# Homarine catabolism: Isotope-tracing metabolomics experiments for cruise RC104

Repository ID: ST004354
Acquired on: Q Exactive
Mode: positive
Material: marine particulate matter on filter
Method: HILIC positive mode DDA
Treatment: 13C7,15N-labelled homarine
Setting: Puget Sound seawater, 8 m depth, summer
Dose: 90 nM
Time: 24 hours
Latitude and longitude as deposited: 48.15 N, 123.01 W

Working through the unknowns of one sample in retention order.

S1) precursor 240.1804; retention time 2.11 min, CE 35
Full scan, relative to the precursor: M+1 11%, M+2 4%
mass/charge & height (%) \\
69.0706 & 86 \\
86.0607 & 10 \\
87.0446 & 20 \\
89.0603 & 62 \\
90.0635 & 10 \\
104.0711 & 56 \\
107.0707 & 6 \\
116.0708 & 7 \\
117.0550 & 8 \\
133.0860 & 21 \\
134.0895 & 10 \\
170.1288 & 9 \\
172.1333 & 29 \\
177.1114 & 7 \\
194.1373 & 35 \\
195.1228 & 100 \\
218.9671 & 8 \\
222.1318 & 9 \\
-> Composition C10H26NO5+; not identified further. Likely class: Organooxygen compounds. This scan alone may not settle the call. Estimated probability 0.96.
Peak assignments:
69.0706 = C5H9+ loss of C5H17NO5
87.0446 = C4H7O2+ loss of C6H19NO3
89.0603 = C4H9O2+ loss of C6H17NO3
107.0707 = C4H11O3+ loss of C6H15NO2
117.0550 = C5H9O3+ loss of C5H17NO2
172.1333 = C9H18NO2+ loss of CH8O3
195.1228 = C8H19O5+ loss of C2H7N

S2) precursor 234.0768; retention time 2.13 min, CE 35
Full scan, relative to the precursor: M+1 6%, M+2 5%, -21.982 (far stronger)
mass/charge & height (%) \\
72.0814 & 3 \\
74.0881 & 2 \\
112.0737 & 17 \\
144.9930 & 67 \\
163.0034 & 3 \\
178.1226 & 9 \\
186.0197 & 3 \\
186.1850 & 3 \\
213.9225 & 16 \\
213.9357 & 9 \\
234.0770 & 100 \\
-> Tentatively C[N+](C)(CCO)CCCS(=O)(=O)[O-] (C7H17NO4S, [M+Na]+). Likely class: Organic sulfonic acids and derivatives. Estimated probability 0.51.
Peak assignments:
72.0814 = C4H10N+ loss of C3H7NaO4S
112.0737 = C4H11NNaO+ loss of C3H6O3S
144.9930 = C3H6NaO3S+ loss of C4H11NO
234.0770 = C7H17NNaO4S+ precursor
Structure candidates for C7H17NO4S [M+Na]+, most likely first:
0.51 C[N+](C)(CCO)CCCS(=O)(=O)[O-]
0.49 not listed

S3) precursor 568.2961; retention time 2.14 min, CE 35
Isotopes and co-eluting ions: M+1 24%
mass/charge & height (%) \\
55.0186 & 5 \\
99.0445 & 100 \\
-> Ion C25H46NO13+, likely [M+NH4]+ of C25H42O13; structure open. Estimated probability 0.86.
Peak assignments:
55.0186 = C3H3O+
99.0445 = C5H7O2+

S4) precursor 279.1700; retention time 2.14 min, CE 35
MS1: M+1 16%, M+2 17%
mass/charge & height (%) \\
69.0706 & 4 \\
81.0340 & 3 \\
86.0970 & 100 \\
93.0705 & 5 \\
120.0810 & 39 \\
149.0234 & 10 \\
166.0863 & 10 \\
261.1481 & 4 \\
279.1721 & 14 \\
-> [M+H]+ of C15H22N2O3; a weak lead is H-Leu-Phe-OH, CC(C)CC(N)C(=O)NC(Cc1ccccc1)C(=O)O or something close to it. Likely class: Carboxylic acids and derivatives. Estimated probability 0.51.
Peak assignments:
86.0970 = C5H12N+ loss of C10H11NO3
93.0705 = C7H9+ loss of C8H14N2O3
120.0810 = C8H10N+ loss of C7H13NO3
149.0234 = C8H5O3+ loss of C7H18N2
166.0863 = C9H12NO2+ loss of C6H11NO
279.1721 = C15H23N2O3+ precursor
Structure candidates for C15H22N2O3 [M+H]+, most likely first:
0.51 H-Leu-Phe-OH, CC(C)CC(N)C(=O)NC(Cc1ccccc1)C(=O)O
0.06 H-Ile-Phe, CCC(C)C(N)C(=O)NC(Cc1ccccc1)C(=O)O
0.43 not listed

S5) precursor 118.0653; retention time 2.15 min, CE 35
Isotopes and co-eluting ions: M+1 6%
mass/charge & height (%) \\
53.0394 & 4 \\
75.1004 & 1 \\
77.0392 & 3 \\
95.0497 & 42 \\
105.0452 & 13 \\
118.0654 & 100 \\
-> Tentative composition C8H8N+.

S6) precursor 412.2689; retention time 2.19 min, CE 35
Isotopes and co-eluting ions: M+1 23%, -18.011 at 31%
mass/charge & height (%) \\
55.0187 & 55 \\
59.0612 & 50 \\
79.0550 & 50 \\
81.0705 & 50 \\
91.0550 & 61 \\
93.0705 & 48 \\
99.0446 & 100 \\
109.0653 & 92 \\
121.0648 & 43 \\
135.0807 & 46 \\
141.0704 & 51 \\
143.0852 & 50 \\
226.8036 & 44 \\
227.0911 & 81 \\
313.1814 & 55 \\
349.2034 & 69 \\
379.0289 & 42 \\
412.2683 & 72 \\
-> Tentative composition C22H38NO6+. Estimated probability 0.55.
Peak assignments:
55.0187 = C3H3O+
79.0550 = C6H7+
81.0705 = C6H9+
91.0550 = C7H7+
93.0705 = C7H9+
99.0446 = C5H7O2+
109.0653 = C7H9O+
121.0648 = C8H9O+
135.0807 = C9H11O+
141.0704 = C11H9+
143.0852 = C11H11+
227.0911 = C11H15O5+ loss of C11H23NO
313.1814 = C20H25O3+ loss of C2H13NO3
412.2683 = C22H38NO6+ precursor
Structure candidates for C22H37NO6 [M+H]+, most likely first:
0.08 COC1C(OC(=O)NC(CO)C(C)C)CCC2(CO2)C1C1(C)OC1CC=C(C)C
0.04 Saliniketal B, CC(C=CC=C(CO)C(N)=O)C(O)C(C)C(O)C(C)C1OC2(C)CCC(O2)C1C
0.88 not listed

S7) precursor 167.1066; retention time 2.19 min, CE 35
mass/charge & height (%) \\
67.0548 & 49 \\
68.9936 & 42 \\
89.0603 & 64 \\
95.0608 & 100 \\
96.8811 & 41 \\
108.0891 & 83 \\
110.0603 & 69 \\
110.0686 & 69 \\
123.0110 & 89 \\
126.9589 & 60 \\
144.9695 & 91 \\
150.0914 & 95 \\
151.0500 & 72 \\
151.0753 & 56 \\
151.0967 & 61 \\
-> Composition C10H15O2+; not identified further. This scan alone may not settle the call. Much of the strong signal is not assigned to this ion. The spectrum may be mixed.

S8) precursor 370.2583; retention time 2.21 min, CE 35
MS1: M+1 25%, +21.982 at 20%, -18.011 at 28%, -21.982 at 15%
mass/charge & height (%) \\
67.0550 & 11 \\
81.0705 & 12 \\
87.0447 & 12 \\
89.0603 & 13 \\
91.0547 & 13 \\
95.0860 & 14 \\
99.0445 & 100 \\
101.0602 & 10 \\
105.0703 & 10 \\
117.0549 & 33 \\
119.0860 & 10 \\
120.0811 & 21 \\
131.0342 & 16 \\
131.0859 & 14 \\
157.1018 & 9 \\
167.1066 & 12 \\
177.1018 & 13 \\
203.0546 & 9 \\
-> Tentative composition C20H36NO5+. Estimated probability 0.77.
Peak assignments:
67.0550 = C5H7+
81.0705 = C6H9+
87.0447 = C4H7O2+
91.0547 = C7H7+
95.0860 = C7H11+
99.0445 = C5H7O2+
101.0602 = C5H9O2+
105.0703 = C8H9+
117.0549 = C5H9O3+
119.0860 = C9H11+
120.0811 = C8H10N+
131.0342 = C5H7O4+
131.0859 = C10H11+
157.1018 = C12H13+
167.1066 = C10H15O2+

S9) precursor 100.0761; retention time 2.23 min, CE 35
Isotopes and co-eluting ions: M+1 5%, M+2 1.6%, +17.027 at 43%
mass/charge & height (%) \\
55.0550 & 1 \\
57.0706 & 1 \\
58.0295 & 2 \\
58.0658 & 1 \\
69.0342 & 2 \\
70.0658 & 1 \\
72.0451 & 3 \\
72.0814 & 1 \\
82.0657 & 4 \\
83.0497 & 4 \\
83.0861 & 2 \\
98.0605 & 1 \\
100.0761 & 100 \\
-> Ion C5H10NO+, likely [M+H]+ of C5H9NO; structure open. Estimated probability 0.87.
Peak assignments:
55.0550 = C4H7+ loss of CH3NO
57.0706 = C4H9+ loss of HNCO
58.0295 = C2H4NO+ loss of C3H6
58.0658 = C3H8N+ loss of C2H2O
69.0342 = C4H5O+ loss of CH5N
70.0658 = C4H8N+ loss of CH2O
72.0451 = C3H6NO+ loss of C2H4
72.0814 = C4H10N+ loss of CO
82.0657 = C5H8N+ loss of H2O
83.0497 = C5H7O+ loss of NH3
100.0761 = C5H10NO+ precursor
Structure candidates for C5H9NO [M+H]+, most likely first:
0.16 Butyl isocyanate, CCCCN=C=O
0.07 4-ethylazetidin-2-one, CCC1CC(=O)N1
0.77 not listed

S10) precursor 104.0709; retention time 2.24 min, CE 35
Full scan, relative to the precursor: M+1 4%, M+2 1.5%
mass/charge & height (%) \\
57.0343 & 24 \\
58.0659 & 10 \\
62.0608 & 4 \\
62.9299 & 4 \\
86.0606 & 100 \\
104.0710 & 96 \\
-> [M+H]+ of C4H9NO2, probably 3-aminoisobutanoic acid, CC(CN)C(=O)O. Estimated probability 0.80.
Peak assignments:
57.0343 = C3H5O+ loss of CH5NO
58.0659 = C3H8N+ loss of CH2O2
86.0606 = C4H8NO+ loss of H2O
104.0710 = C4H10NO2+ precursor
Structure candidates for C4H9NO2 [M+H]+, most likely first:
0.80 3-aminoisobutanoic acid, CC(CN)C(=O)O
0.20 not listed

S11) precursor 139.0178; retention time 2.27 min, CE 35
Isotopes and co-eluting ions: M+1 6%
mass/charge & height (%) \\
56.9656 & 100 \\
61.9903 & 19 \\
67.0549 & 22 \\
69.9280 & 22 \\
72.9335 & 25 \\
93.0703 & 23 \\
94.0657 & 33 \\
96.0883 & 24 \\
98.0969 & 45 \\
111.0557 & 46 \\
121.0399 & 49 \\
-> Likely calcium adduct ion: CaC4H7N2O+. This scan alone may not settle the call. Estimated probability 0.90.

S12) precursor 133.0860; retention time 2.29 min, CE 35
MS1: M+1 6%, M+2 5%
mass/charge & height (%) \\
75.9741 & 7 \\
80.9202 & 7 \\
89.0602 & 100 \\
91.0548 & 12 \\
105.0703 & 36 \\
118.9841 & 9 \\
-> Fragments with one fitting formula: 89.0602 C4H9O2+. Possible markers: 89.0602 (polyethylene glycol unit).

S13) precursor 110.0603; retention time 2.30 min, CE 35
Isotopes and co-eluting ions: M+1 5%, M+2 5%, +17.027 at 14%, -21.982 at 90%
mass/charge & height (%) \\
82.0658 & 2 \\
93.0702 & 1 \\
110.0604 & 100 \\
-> Composition C6H8NO+; not identified further. This scan alone may not settle the call. Estimated probability 0.93.
Peak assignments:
82.0658 = C5H8N+ loss of CO
110.0604 = C6H8NO+ precursor
Structure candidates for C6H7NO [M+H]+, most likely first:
0.11 Cn1cccc1C=O
0.89 not listed

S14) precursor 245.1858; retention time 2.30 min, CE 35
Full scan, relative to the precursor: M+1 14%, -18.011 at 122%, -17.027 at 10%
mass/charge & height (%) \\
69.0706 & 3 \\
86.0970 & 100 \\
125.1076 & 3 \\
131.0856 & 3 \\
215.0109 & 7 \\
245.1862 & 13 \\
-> [M+H]+ of C12H24N2O3; a weak lead is H-Leu-Ile-OH, CCC(C)C(NC(=O)C(N)CC(C)C)C(=O)O or something close to it. Estimated probability 0.50.
Peak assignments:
86.0970 = C5H12N+ loss of C7H13NO3
245.1862 = C12H25N2O3+ precursor
Structure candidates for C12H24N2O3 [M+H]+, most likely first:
0.06 Isoleucylisoleucine, CCC(C)C(N)C(=O)NC(C(=O)O)C(C)CC
0.05 Leucylleucine, CC(C)CC(N)C(=O)NC(CC(C)C)C(=O)O
0.05 H-Leu-Ile-OH, CCC(C)C(NC(=O)C(N)CC(C)C)C(=O)O
0.04 H-Ile-Leu-OH, CCC(C)C(N)C(=O)NC(CC(C)C)C(=O)O
0.80 not listed

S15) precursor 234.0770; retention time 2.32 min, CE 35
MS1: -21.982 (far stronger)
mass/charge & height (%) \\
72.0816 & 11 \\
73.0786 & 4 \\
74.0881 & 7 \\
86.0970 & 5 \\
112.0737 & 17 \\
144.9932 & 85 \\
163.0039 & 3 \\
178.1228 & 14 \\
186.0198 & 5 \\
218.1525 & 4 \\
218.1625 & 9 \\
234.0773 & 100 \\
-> Tentatively C[N+](C)(CCO)CCCS(=O)(=O)[O-] (C7H17NO4S, [M+Na]+). Likely class: Organic sulfonic acids and derivatives. Estimated probability 0.51.
Peak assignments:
72.0816 = C4H10N+ loss of C3H7NaO4S
86.0970 = C5H12N+ loss of C2H5NaO4S
112.0737 = C4H11NNaO+ loss of C3H6O3S
144.9932 = C3H6NaO3S+ loss of C4H11NO
234.0773 = C7H17NNaO4S+ precursor
Structure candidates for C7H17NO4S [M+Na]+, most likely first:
0.51 C[N+](C)(CCO)CCCS(=O)(=O)[O-]
0.49 not listed

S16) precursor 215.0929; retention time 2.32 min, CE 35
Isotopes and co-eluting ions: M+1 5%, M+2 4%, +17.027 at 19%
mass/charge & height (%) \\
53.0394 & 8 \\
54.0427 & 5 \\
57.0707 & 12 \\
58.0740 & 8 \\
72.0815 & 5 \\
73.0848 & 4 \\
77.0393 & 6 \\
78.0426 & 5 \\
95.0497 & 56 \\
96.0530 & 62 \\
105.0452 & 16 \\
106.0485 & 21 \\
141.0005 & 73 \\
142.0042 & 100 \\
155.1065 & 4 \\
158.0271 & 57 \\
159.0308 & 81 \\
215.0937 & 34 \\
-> Neutral losses: C4H8 to 159.0308. Fragments with one fitting formula: 105.0452 C6H5N2+, 95.0497 C6H7O+, 77.0393 C6H5+, 72.0815 C4H10N+.

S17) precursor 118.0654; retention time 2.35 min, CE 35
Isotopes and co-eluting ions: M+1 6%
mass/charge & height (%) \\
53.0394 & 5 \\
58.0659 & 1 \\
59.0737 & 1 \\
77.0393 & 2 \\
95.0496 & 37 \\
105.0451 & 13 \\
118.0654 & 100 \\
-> Tentative composition C8H8N+.

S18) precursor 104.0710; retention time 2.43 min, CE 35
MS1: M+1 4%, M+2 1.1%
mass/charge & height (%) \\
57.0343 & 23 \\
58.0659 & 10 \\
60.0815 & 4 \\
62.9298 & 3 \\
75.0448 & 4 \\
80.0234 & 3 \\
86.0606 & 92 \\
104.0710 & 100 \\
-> [M+H]+ of C4H9NO2, probably 3-aminoisobutanoic acid, CC(CN)C(=O)O. Estimated probability 0.80.
Peak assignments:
57.0343 = C3H5O+ loss of CH5NO
58.0659 = C3H8N+ loss of CH2O2
75.0448 = C3H7O2+ loss of CH3N
86.0606 = C4H8NO+ loss of H2O
104.0710 = C4H10NO2+ precursor
Structure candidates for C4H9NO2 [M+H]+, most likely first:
0.80 3-aminoisobutanoic acid, CC(CN)C(=O)O
0.20 not listed

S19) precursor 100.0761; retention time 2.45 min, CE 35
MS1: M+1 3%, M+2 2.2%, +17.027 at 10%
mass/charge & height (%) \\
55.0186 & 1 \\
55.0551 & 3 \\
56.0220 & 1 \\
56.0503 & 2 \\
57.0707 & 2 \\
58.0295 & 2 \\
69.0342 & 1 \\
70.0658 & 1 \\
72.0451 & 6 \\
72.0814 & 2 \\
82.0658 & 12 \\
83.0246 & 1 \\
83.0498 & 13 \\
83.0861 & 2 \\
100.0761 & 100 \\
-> Ion C5H10NO+, likely [M+H]+ of C5H9NO; structure open. Estimated probability 0.85.
Peak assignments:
55.0186 = C3H3O+ loss of C2H7N
55.0551 = C4H7+ loss of CH3NO
56.0503 = C3H6N+ loss of C2H4O
57.0707 = C4H9+ loss of HNCO
58.0295 = C2H4NO+ loss of C3H6
69.0342 = C4H5O+ loss of CH5N
70.0658 = C4H8N+ loss of CH2O
72.0451 = C3H6NO+ loss of C2H4
72.0814 = C4H10N+ loss of CO
82.0658 = C5H8N+ loss of H2O
83.0498 = C5H7O+ loss of NH3
100.0761 = C5H10NO+ precursor
Structure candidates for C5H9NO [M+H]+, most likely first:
0.16 Butyl isocyanate, CCCCN=C=O
0.07 4-ethylazetidin-2-one, CCC1CC(=O)N1
0.77 not listed

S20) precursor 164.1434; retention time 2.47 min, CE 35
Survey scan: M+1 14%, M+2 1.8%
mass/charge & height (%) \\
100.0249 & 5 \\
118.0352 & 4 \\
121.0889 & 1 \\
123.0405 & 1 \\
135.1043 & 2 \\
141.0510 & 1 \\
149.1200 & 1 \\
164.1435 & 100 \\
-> Tentative composition C11H18N+.

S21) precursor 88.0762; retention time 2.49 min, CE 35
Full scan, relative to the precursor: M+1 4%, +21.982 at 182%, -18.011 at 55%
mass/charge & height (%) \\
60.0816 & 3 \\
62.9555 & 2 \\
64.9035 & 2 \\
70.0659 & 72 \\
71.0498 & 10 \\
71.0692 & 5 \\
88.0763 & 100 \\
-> Neutral losses: NH3 to 71.0498, H2O to 70.0659. Fragments with one fitting formula: 71.0498 C4H7O+, 70.0659 C4H8N+. Possible markers: 70.0659 (proline immonium).

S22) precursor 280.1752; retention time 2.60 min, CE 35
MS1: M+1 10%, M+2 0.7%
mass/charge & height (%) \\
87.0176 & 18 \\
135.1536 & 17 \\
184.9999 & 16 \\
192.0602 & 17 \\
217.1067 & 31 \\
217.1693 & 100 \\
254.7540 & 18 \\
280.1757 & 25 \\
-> Tentative composition C12H26NO6+. This scan alone may not settle the call.

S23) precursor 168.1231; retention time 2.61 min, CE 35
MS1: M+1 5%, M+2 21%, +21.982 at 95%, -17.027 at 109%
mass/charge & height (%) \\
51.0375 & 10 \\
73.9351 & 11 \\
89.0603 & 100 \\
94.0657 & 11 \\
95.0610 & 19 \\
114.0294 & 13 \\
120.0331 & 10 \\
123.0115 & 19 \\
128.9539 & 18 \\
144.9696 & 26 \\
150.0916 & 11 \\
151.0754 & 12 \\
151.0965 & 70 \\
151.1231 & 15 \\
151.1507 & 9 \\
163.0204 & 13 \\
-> [M+NH4]+ of C6H14O4, probably Triethylene glycol, OCCOCCOCCO.

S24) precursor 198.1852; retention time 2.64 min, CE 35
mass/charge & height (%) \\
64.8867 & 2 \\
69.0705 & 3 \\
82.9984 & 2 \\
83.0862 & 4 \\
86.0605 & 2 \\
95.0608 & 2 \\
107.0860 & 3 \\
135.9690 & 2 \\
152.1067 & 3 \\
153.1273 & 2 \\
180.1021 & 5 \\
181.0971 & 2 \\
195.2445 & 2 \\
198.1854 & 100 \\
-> Tentative composition C12H24NO+. The spectrum may be mixed.

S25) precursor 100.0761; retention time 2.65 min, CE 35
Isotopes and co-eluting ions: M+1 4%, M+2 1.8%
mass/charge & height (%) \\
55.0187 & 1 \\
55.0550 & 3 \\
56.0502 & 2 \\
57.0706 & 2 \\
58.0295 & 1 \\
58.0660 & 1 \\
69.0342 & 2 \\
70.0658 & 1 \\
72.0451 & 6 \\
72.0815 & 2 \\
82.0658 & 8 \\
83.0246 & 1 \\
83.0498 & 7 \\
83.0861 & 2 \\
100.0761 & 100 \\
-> Ion C5H10NO+, likely [M+H]+ of C5H9NO; structure open. Estimated probability 0.86.
Peak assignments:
55.0187 = C3H3O+ loss of C2H7N
55.0550 = C4H7+ loss of CH3NO
56.0502 = C3H6N+ loss of C2H4O
57.0706 = C4H9+ loss of HNCO
58.0295 = C2H4NO+ loss of C3H6
58.0660 = C3H8N+ loss of C2H2O
69.0342 = C4H5O+ loss of CH5N
70.0658 = C4H8N+ loss of CH2O
72.0451 = C3H6NO+ loss of C2H4
72.0815 = C4H10N+ loss of CO
82.0658 = C5H8N+ loss of H2O
83.0498 = C5H7O+ loss of NH3
100.0761 = C5H10NO+ precursor
Structure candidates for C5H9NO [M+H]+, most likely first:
0.16 Butyl isocyanate, CCCCN=C=O
0.07 4-ethylazetidin-2-one, CCC1CC(=O)N1
0.77 not listed
